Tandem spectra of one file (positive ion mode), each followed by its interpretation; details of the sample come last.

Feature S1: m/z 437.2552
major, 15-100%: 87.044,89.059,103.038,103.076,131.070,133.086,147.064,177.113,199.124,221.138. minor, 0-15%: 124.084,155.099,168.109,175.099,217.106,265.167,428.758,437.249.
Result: Fragments with one fitting formula: 133.086 C6H13O3+, 103.038 C4H7O3+, 89.059 C4H9O2+. No formula scored well. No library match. Retention time: 3.3 min.

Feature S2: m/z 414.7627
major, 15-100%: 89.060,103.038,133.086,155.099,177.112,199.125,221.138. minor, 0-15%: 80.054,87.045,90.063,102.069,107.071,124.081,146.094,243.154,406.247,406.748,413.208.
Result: Fragments with one fitting formula: 133.086 C6H13O3+, 103.038 C4H7O3+, 89.060 C4H9O2+. No formula scored well. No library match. Retention time: 3.2 min.

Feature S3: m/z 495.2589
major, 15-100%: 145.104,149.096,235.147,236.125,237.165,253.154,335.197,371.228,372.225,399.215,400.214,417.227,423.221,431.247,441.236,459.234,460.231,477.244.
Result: Fragments: 417.227 C24H33O6+, 399.215 C24H31O5+. Tentative composition C26H39O9+. Retention time: 3.3 min.

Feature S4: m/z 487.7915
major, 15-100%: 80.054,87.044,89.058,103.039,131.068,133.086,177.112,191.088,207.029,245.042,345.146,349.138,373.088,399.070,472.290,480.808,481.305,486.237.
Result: Fragments with one fitting formula: 133.086 C6H13O3+, 103.039 C4H7O3+, 87.044 C4H7O2+. No formula scored well. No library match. Retention time: 3.4 min.

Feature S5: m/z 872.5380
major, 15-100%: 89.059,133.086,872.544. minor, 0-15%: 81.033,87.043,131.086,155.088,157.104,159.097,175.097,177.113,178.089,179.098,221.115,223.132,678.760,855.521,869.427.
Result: Tentative composition C38H82NO20+. A better scan would help confirm this. Retention time: 3.3 min.

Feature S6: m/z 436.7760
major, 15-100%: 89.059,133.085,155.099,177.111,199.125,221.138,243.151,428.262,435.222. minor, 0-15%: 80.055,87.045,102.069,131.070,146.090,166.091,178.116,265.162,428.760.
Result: Fragments with one fitting formula: 131.070 C6H11O3+, 89.059 C4H9O2+, 87.045 C4H7O2+. No formula scored well. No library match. Retention time: 3.3 min.

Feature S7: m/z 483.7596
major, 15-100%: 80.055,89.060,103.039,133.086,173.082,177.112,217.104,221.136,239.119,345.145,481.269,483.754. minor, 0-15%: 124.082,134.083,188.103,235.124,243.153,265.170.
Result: Fragments with one fitting formula: 133.086 C6H13O3+, 103.039 C4H7O3+, 89.060 C4H9O2+. No formula scored well. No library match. Retention time: 3.4 min.

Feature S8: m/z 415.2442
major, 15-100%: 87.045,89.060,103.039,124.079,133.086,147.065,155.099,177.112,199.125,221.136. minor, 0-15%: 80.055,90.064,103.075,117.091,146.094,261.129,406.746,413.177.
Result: Fragments with one fitting formula: 133.086 C6H13O3+, 103.039 C4H7O3+, 89.060 C4H9O2+. No formula scored well. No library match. Retention time: 3.3 min.

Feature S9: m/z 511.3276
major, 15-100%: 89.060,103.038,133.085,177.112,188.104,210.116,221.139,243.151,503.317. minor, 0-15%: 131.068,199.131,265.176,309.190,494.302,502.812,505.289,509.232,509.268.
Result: Tentative composition C28H47O8+. A better scan would help confirm this. Retention time: 3.4 min.

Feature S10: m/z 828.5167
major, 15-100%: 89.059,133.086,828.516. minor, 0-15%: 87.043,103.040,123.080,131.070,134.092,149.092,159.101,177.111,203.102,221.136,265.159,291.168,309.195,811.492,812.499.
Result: Losses from the precursor: NH3 to 811.492. Fragments: 811.492 C36H75O19+, 177.111 C8H17O4+, 133.086 C6H13O3+, 131.070 C6H11O3+, 89.059 C4H9O2+, 87.043 C4H7O2+. [M+NH4]+ of C36H74O19; best candidate, uncertain: OCCOCCOCCOCCOCCOCCOCCOCCOCCOCCOCCOCCOCCOCCOCCOCCOCCOCCO. Likely class: Organooxygen compounds. Retention time: 3.2 min.
Candidates for C36H74O19 [M+NH4]+, with the chance of each: OCCOCCOCCOCCOCCOCCOCCOCCOCCOCCOCCOCCOCCOCCOCCOCCOCCOCCO 60%; something else 40%

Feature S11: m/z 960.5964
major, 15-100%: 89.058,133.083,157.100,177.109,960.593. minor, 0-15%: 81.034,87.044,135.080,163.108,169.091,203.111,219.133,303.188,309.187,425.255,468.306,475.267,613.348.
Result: Tentative composition C42H90NO22+. A better scan would help confirm this. Retention time: 3.4 min.

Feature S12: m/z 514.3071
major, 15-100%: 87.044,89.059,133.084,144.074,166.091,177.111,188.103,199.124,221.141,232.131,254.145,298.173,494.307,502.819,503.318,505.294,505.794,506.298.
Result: Fragments with one fitting formula: 89.059 C4H9O2+, 87.044 C4H7O2+. No formula scored well. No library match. Retention time: 3.4 min.

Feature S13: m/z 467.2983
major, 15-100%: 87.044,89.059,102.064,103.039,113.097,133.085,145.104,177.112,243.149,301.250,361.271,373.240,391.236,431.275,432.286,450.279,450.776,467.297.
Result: Tentative composition C26H43O7+. A better scan would help confirm this. Retention time: 3.4 min.

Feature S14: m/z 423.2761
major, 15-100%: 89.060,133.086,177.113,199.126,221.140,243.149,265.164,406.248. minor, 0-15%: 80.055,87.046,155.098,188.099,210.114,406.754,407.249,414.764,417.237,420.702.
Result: Losses from the precursor: NH3 to 406.248. Fragments with one fitting formula: 133.086 C6H13O3+, 89.060 C4H9O2+. No formula scored well. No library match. Retention time: 3.2 min.

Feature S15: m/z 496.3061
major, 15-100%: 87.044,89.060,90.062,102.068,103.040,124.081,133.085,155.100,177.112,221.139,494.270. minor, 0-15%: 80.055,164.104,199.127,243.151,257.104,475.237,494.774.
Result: Fragments with one fitting formula: 89.060 C4H9O2+, 87.044 C4H7O2+. No formula scored well. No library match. Retention time: 3.4 min.

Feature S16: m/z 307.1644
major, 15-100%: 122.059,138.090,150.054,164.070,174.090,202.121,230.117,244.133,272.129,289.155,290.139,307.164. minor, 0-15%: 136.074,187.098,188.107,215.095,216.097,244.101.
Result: Losses from the precursor: NH3 to 290.139. Ion C16H23N2O4+, likely [M+H]+ of C16H22N2O4; structure open. A better scan would help confirm this. Retention time: 3.3 min.

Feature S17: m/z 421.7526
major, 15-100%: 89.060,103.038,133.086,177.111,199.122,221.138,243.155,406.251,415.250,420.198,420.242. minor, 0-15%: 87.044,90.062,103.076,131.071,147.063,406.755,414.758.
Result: Fragments with one fitting formula: 133.086 C6H13O3+, 89.060 C4H9O2+, 87.044 C4H7O2+. No formula scored well. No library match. Retention time: 3.3 min.

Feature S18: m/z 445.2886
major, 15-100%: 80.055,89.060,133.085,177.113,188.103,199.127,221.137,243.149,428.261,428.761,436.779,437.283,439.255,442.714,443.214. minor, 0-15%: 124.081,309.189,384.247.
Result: Losses from the precursor: NH3 to 428.261. Fragments with one fitting formula: 89.060 C4H9O2+. No formula scored well. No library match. Retention time: 3.3 min.

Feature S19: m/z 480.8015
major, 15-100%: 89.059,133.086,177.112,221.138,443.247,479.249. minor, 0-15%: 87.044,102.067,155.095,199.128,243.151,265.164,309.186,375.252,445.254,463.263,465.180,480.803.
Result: Fragments with one fitting formula: 133.086 C6H13O3+, 89.059 C4H9O2+, 87.044 C4H7O2+. No formula scored well. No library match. Retention time: 3.4 min.

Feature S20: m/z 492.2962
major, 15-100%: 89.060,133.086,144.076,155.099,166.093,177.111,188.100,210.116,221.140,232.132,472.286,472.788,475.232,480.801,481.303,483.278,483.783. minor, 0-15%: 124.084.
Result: Fragments with one fitting formula: 144.076 C5H10N3O2+, 133.086 C6H13O3+, 89.060 C4H9O2+. No formula scored well. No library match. Retention time: 3.4 min.

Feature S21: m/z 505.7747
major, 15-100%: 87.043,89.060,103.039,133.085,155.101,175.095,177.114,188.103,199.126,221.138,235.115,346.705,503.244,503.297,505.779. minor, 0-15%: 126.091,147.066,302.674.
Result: Fragments with one fitting formula: 103.039 C4H7O3+, 89.060 C4H9O2+, 87.043 C4H7O2+. No formula scored well. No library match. Retention time: 3.4 min.

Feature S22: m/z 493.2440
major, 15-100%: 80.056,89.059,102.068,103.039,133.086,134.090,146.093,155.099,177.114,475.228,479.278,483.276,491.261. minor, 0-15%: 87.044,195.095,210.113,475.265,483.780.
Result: Tentative composition C26H37O9+. A better scan would help confirm this. Retention time: 3.4 min.

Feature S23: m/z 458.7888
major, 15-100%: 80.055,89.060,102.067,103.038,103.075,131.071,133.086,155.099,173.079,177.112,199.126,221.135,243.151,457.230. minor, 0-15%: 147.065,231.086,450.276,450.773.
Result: Fragments with one fitting formula: 133.086 C6H13O3+, 103.075 C5H11O2+, 89.060 C4H9O2+. No formula scored well. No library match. Retention time: 3.3 min.

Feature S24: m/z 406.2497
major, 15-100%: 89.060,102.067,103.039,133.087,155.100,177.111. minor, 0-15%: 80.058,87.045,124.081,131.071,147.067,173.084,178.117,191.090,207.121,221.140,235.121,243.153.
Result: Fragments with one fitting formula: 103.039 C4H7O3+, 89.060 C4H9O2+, 87.045 C4H7O2+. No formula scored well. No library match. Retention time: 3.2 min.

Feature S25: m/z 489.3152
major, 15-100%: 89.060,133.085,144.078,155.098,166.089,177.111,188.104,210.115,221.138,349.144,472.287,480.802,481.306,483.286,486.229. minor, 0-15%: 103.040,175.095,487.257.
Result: Fragments with one fitting formula: 89.060 C4H9O2+. No formula scored well. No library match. Retention time: 3.4 min.

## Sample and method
Species: Homo sapiens
Mass spectrometer: maXis
Study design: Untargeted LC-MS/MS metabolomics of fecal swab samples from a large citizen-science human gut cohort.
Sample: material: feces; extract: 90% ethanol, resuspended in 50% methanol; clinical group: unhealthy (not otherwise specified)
Project: AmericanGut3K dataset
Repository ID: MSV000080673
